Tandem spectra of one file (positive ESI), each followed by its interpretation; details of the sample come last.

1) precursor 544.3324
(83.086 6) "C6H11+";(89.060 12) "C4H9O2+";(93.070 2);
(95.049 4);(95.086 3);(97.065 3);
(99.044 3);(109.065 3);(111.044 3);
(111.081 5) "C7H11O+";(121.101 2);(133.086 8) "C6H13O3+";
(157.086 3);(177.113 2);(183.102 7) "C10H15O3+";
(201.112 100) "C10H17O4+";(227.127 2);(245.139 16) "C12H21O5+";
(289.165 13) "C14H25O6+";(333.192 5);(377.216 3);
(509.297 7) "C24H45O11+"
Result: Tentatively O=C(CCCCCCC(=O)OCCOCCOCCOCCO)OCCOCCOCCOCCO (C24H46O12, [M+NH4]+). Confidence 0.60. Observed at 6.1 min.
Candidates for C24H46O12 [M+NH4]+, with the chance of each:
- O=C(CCCCCCC(=O)OCCOCCOCCOCCO)OCCOCCOCCOCCO (60%)
- other (40%)

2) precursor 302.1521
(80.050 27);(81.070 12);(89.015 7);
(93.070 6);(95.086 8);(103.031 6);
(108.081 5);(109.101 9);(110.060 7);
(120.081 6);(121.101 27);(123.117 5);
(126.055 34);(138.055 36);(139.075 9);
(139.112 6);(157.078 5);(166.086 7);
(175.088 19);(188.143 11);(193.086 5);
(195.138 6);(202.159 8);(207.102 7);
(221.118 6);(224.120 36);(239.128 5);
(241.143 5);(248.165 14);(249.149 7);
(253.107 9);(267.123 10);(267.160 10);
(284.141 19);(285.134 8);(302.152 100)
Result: Losses from the precursor: H2O to 284.141. Ranked ion formulas (unconfirmed): C14H25NO4P+ 0.63. If right, neutral C14H24NO4P, [M+H]+. Under C14H25NO4P+: fragments: 284.141 C14H23NO3P+, 202.159 C14H20N+, 188.143 C13H18N+, 139.112 C9H15O+, 123.117 C9H15+, 121.101 C9H13+, 120.081 C8H10N+, 110.060 C6H8NO+, 109.101 C8H13+, 108.081 C7H10N+, 95.086 C7H11+, 93.070 C7H9+, 81.070 C6H9+, 80.050 C5H6N+. Observed at 6.1 min.

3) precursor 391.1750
(95.086 33) "C7H11+";(105.070 33) "C8H9+";(107.086 36) "C8H11+";
(109.065 34) "C7H9O+";(119.086 32) "C9H11+";(123.080 36);
(145.101 34) "C11H13+";(147.081 32) "C10H11O+";(157.102 35) "C12H13+";
(173.097 38) "C12H13O+";(183.117 37) "C14H15+";(185.096 34) "C13H13O+";
(187.112 43) "C13H15O+";(213.128 34) "C15H17O+";(215.106 35) "C14H15O2+";
(229.122 33) "C15H17O2+";(241.123 43) "C16H17O2+";(255.138 54) "C17H19O2+";
(269.119 38);(269.152 36);(283.133 47) "C18H19O3+";
(283.169 36) "C19H23O2+";(287.128 36) "C17H19O4+";(301.143 57) "C18H21O4+";
(311.128 42) "C19H19O4+";(311.165 53) "C20H23O3+";(315.160 38) "C19H23O4+";
(329.139 76) "C19H21O5+";(329.175 76) "C20H25O4+";(339.160 36);
(347.147 53);(347.189 36);(357.133 46) "C20H21O6+";
(357.171 70);(375.143 100);(375.181 94)
Result: The ion is C21H27O7+. Confidence 0.95. Observed at 6.0 min.

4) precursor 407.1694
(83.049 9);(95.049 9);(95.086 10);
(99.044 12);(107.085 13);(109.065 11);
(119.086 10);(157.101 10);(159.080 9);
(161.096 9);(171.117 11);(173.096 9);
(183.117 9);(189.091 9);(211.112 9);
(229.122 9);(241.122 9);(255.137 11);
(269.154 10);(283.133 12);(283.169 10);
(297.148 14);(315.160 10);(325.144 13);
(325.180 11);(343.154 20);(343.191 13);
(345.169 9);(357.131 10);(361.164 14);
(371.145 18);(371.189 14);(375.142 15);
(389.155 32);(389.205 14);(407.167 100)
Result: Losses from the precursor: CH2O2 to 361.164, CH2O2 + H2O to 343.154. Small ions: 171.117 C13H15+, 161.096 C11H13O+, 159.080 C11H11O+, 157.101 C12H13+, 119.086 C9H11+, 109.065 C7H9O+, 107.085 C8H11+, 99.044 C5H7O2+, 95.086 C7H11+, 95.049 C6H7O+, 83.049 C5H7O+. Observed at 6.1 min.

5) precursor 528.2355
(79.054 9) "C6H7+";(91.054 24) "C7H7+";(93.070 5) "C7H9+";
(95.049 8) "C6H7O+";(97.065 8) "C6H9O+";(105.070 24) "C8H9+";
(109.065 8) "C7H9O+";(117.070 11) "C9H9+";(121.065 8) "C8H9O+";
(129.070 8) "C10H9+";(131.026 5);(131.086 39) "C10H11+";
(133.101 6) "C10H13+";(145.101 11) "C11H13+";(157.101 3);
(162.091 4);(163.112 12) "C11H15O+";(174.128 11) "C12H16N+";
(176.143 3);(186.128 5) "C13H16N+";(187.112 3);
(204.139 10) "C13H18NO+";(216.079 6);(228.078 6);
(316.148 4);(318.171 6);(334.157 19) "C22H22O3+•";
(348.181 7);(352.168 8);(434.210 9) "C26H24N7+";
(460.188 11) "C27H22N7O+";(478.199 74) "C27H24N7O2+";(492.217 6);
(496.210 29) "C27H26N7O3+";(510.226 100) "C28H28N7O3+";(528.236 51) "precursor"
Result: Best ion formula, uncertain: C28H30N7O4+. Confidence 0.56. Observed at 6.2 min.

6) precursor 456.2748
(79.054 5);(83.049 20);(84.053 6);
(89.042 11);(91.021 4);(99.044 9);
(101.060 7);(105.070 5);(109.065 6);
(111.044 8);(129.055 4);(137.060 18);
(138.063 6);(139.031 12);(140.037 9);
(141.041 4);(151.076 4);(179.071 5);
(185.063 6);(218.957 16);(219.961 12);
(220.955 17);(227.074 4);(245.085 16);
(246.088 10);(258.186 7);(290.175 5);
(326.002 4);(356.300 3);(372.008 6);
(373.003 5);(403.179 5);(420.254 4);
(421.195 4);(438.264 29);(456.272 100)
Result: Losses from the precursor: H2O to 438.264, 2 H2O to 420.254. Small ions: 151.076 C9H11O2+, 137.060 C8H9O2+, 129.055 C6H9O3+, 111.044 C6H7O2+, 109.065 C7H9O+, 105.070 C8H9+, 101.060 C5H9O2+, 99.044 C5H7O2+, 83.049 C5H7O+, 79.054 C6H7+. Observed at 6.0 min.

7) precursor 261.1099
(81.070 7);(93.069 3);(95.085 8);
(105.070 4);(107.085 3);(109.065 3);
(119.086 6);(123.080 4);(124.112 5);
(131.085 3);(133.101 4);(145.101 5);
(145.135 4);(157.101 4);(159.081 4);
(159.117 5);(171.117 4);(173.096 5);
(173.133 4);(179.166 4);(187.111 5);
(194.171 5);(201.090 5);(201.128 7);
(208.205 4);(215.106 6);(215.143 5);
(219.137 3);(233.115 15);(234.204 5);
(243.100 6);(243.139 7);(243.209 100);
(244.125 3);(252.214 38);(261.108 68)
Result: The ion is C13H18NaO4+. This ion alone may not settle the call. Observed at 6.2 min.

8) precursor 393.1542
(107.086 32) "C8H11+";(109.065 31) "C7H9O+";(119.085 35) "C9H11+";
(123.080 33);(133.101 27) "C10H13+";(135.080 27) "C9H11O+";
(145.101 27) "C11H13+";(157.101 28) "C12H13+";(159.117 29) "C12H15+";
(163.075 26) "C10H11O2+";(171.117 27) "C13H15+";(173.096 26) "C12H13O+";
(177.091 26) "C11H13O2+";(185.133 27) "C14H17+";(187.111 29) "C13H15O+";
(189.091 29) "C12H13O2+";(215.107 35) "C14H15O2+";(225.128 29) "C16H17O+";
(229.123 33) "C15H17O2+";(231.102 29) "C14H15O3+";(243.138 36) "C16H19O2+";
(257.154 28) "C17H21O2+";(271.133 42) "C17H19O3+";(285.148 47) "C18H21O3+";
(289.144 46) "C17H21O4+";(299.127 35) "C18H19O4+";(303.159 38) "C18H23O4+";
(313.143 70) "C19H21O4+";(317.138 37) "C18H21O5+";(331.154 86) "C19H23O5+";
(335.147 28);(349.164 53);(359.148 61);
(360.151 30);(377.156 100);(377.197 36)
Result: Ion C20H25O8+, likely [M+H]+ of C20H24O8; structure open. Confidence 0.71. Observed at 6.1 min.

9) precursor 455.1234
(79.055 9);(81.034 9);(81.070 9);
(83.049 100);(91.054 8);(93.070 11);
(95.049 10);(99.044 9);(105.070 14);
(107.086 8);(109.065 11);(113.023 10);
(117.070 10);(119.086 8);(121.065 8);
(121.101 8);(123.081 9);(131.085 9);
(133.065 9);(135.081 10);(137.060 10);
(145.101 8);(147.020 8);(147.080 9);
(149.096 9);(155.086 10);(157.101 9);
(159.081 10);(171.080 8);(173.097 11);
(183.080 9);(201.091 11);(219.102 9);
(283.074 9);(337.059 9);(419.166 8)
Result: Small ions: 155.086 C12H11+, 149.096 C10H13O+, 147.080 C10H11O+, 145.101 C11H13+, 137.060 C8H9O2+, 135.081 C9H11O+, 131.085 C10H11+, 121.101 C9H13+, 121.065 C8H9O+, 119.086 C9H11+, 117.070 C9H9+, 113.023 C5H5O3+, 109.065 C7H9O+, 107.086 C8H11+, 105.070 C8H9+, 99.044 C5H7O2+, 95.049 C6H7O+, 93.070 C7H9+, 91.054 C7H7+, 83.049 C5H7O+, 81.070 C6H9+, 81.034 C5H5O+, 79.055 C6H7+. Ranked ion formulas (unconfirmed): C26H19N2O6+ 0.42. Observed at 6.2 min.

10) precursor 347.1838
(93.070 3) "C7H9+";(95.086 3) "C7H11+";(109.065 4) "C7H9O+";
(119.086 4) "C9H11+";(121.065 3) "C8H9O+";(133.101 4) "C10H13+";
(145.101 3) "C11H13+";(157.101 5) "C12H13+";(159.081 4) "C11H11O+";
(171.117 4) "C13H15+";(173.096 4) "C12H13O+";(183.117 4) "C14H15+";
(185.096 3) "C13H13O+";(187.111 3) "C13H15O+";(195.117 4) "C15H15+";
(209.134 3);(213.128 4) "C15H17O+";(227.106 3) "C15H15O2+";
(227.141 4);(237.128 3) "C17H17O+";(241.123 5) "C16H17O2+";
(255.138 8) "C17H19O2+";(269.118 4) "C17H17O3+";(269.153 4) "C18H21O2+";
(273.149 3) "C17H21O3+";(283.133 7) "C18H19O3+";(283.169 7) "C19H23O2+";
(285.148 4) "C18H21O3+";(287.129 5) "C17H19O4+";(301.144 9) "C18H21O4+";
(301.180 6) "C19H25O3+";(311.127 4);(311.164 6) "C20H23O3+";
(329.138 11);(329.176 10) "C20H25O4+";(347.184 100) "precursor"
Result: The ion is C20H27O5+. Confidence 1.00. Observed at 6.1 min.

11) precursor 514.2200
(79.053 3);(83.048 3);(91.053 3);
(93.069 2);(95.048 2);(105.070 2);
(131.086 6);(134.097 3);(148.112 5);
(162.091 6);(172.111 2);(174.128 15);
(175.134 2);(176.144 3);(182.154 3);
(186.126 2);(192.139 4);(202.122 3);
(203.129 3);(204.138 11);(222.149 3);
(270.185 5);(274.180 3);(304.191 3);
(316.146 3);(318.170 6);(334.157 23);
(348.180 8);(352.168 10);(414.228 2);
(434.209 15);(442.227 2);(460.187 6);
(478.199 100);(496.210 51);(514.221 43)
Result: Losses from the precursor: H2O to 496.210, 2 H2O to 478.199, C6H12O6 to 334.157. Ranked ion formulas (unconfirmed): C24H37NO9P+ 0.65; C29H33NNaO6+ 0.22; C26H37KNO7+ 0.08. If right, neutral C24H36NO9P, [M+H]+. Under C24H37NO9P+: fragments: 496.210 C24H35NO8P+, 478.199 C24H33NO7P+, 434.209 C23H33NO5P+, 352.168 C18H27NO4P+, 348.180 C19H26NO5+, 334.157 C18H25NO3P+, 318.170 C18H24NO4+, 270.185 C18H24NO+, 204.138 C13H18NO+, 174.128 C12H16N+, 162.091 C10H12NO+, 148.112 C10H14N+, 131.086 C10H11+. Observed at 6.2 min.

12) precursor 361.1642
(107.085 4) "C8H11+";(119.086 5) "C9H11+";(121.065 4) "C8H9O+";
(123.081 4);(143.085 4) "C11H11+";(145.101 5) "C11H13+";
(159.117 4) "C12H15+";(161.096 4) "C11H13O+";(171.117 4) "C13H15+";
(173.096 4) "C12H13O+";(183.116 5) "C14H15+";(197.132 4) "C15H17+";
(199.111 4) "C14H15O+";(209.133 4) "C16H17+";(213.092 4);
(215.105 4);(227.107 4) "C15H15O2+";(237.129 4);
(241.123 5) "C16H17O2+";(249.147 4);(251.143 4) "C18H19O+";
(255.139 7) "C17H19O2+";(261.124 4);(269.154 8) "C18H21O2+";
(275.126 28);(279.139 4) "C19H19O2+";(283.133 4) "C18H19O3+";
(293.150 9);(297.148 9) "C19H21O3+";(299.164 5) "C19H23O3+";
(301.144 4) "C18H21O4+";(315.159 10) "C19H23O4+";(325.143 7) "C20H21O4+";
(343.154 21) "C20H23O5+";(343.191 5);(361.163 100) "precursor"
Result: The ion is C20H25O6+. A better scan would help confirm this. Confidence 0.95. Observed at 6.1 min.

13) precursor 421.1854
(83.049 12) "C5H7O+";(93.070 10) "C7H9+";(95.049 9) "C6H7O+";
(95.086 9) "C7H11+";(105.070 14) "C8H9+";(107.085 10) "C8H11+";
(109.065 14) "C7H9O+";(114.092 13);(119.085 12) "C9H11+";
(121.101 11) "C9H13+";(123.080 9);(145.101 11) "C11H13+";
(159.117 9) "C12H15+";(161.096 9) "C11H13O+";(163.076 9) "C10H11O2+";
(173.096 11) "C12H13O+";(187.112 10) "C13H15O+";(197.132 9) "C15H17+";
(225.127 9) "C16H17O+";(241.123 9) "C16H17O2+";(255.139 9) "C17H19O2+";
(269.153 12) "C18H21O2+";(279.138 9) "C19H19O2+";(283.133 13) "C18H19O3+";
(283.169 9) "C19H23O2+";(297.148 11) "C19H21O3+";(311.164 14) "C20H23O3+";
(315.160 9) "C19H23O4+";(329.175 11) "C20H25O4+";(339.159 17) "C21H23O4+";
(343.156 10);(357.170 21) "C21H25O5+";(375.183 12);
(385.163 20);(403.177 33);(421.185 100) "precursor"
Result: Ion C22H29O8+, likely [M+H]+ of C22H28O8; structure open. Confidence 0.84. Observed at 6.0 min.
Candidates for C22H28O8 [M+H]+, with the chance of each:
- CC1CC12C(=O)C1=C(C(=O)C2O)C2(C)CCCC(C)(CC(=O)O)C2C(O)C1OC=O (10%)
- other (90%)

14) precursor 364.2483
(93.070 2) "C7H9+";(97.065 3) "C6H9O+";(99.044 2) "C5H7O2+";
(105.070 2) "C8H9+";(107.086 2) "C8H11+";(114.091 12) "C6H12NO+";
(117.055 3) "C5H9O3+";(119.086 3) "C9H11+";(121.101 2) "C9H13+";
(123.080 2);(133.101 3) "C10H13+";(135.080 2) "C9H11O+";
(140.143 10) "C9H18N+";(157.102 2) "C12H13+";(161.096 2) "C11H13O+";
(171.117 4) "C13H15+";(179.107 5) "C11H15O2+";(187.112 2) "C13H15O+";
(190.122 3) "C12H16NO+";(207.101 3) "C12H15O3+";(241.085 3);
(255.138 3);(283.133 3);(286.150 2);
(300.165 3);(301.143 5);(311.128 2);
(311.165 3);(318.175 3);(328.159 3);
(329.138 8);(329.175 6);(346.169 6);
(347.149 12);(347.187 5);(364.249 100) "precursor"
Result: Best ion formula, uncertain: C21H34NO4+. A better scan would help confirm this. Confidence 0.76. Observed at 6.1 min.

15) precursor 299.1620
(83.086 34) "C6H11+";(95.086 3);(97.065 5) "C6H9O+";
(98.984 19) "H4O4P+";(101.096 49) "C6H13O+";(105.070 3);
(107.086 4) "C8H11+";(109.065 3);(109.101 3);
(111.080 2);(113.060 5) "C6H9O2+";(119.086 3);
(121.065 3);(121.101 3);(123.081 4);
(125.000 6) "C2H6O4P+";(133.101 3);(143.011 19) "C2H8O5P+";
(147.117 2);(149.096 2);(153.091 3);
(165.091 3);(175.112 4);(179.107 2);
(193.122 3);(199.073 100) "C6H16O5P+";(203.106 4);
(221.117 6);(235.132 5);(243.100 3);
(253.142 3);(263.127 4);(267.122 2);
(281.138 5);(282.142 2);(299.162 34) "precursor"
Result: Tentatively Bis(2-butoxyethyl) hydrogen phosphate, CCCCOCCOP(=O)(O)OCCOCCCC (C12H27O6P, [M+H]+). Confidence 0.60. Observed at 6.2 min.
Candidates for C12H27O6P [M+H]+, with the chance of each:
- Bis(2-butoxyethyl) hydrogen phosphate, CCCCOCCOP(=O)(O)OCCOCCCC (60%)
- other (40%)

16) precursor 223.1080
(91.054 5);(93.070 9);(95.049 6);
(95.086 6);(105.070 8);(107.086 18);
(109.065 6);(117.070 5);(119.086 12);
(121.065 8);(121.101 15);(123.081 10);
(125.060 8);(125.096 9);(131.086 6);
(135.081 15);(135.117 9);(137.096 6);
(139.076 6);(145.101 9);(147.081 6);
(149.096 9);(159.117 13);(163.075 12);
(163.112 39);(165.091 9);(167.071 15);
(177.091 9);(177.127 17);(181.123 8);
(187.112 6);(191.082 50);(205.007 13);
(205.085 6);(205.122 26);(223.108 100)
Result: Losses from the precursor: CH4O to 191.082. Small ions: 167.071 C9H11O3+, 165.091 C10H13O2+, 159.117 C12H15+, 149.096 C10H13O+, 145.101 C11H13+, 139.076 C8H11O2+, 137.096 C9H13O+, 135.117 C10H15+, 135.081 C9H11O+, 131.086 C10H11+, 125.096 C8H13O+, 125.060 C7H9O2+, 121.101 C9H13+, 121.065 C8H9O+, 119.086 C9H11+, 117.070 C9H9+, 109.065 C7H9O+, 107.086 C8H11+, 105.070 C8H9+, 95.086 C7H11+, 95.049 C6H7O+, 93.070 C7H9+, 91.054 C7H7+. Observed at 6.0 min.

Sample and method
Source given for the study: environmental samples
Mass spectrometer: Q Exactive
Preparation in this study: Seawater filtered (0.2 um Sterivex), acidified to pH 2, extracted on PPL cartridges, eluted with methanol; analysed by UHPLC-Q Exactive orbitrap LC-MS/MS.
Sample metadata: setting: dark incubation experiment; extract: PPL solid-phase extraction, methanol eluate; time: initial; material: seawater dissolved organic matter extract
Title: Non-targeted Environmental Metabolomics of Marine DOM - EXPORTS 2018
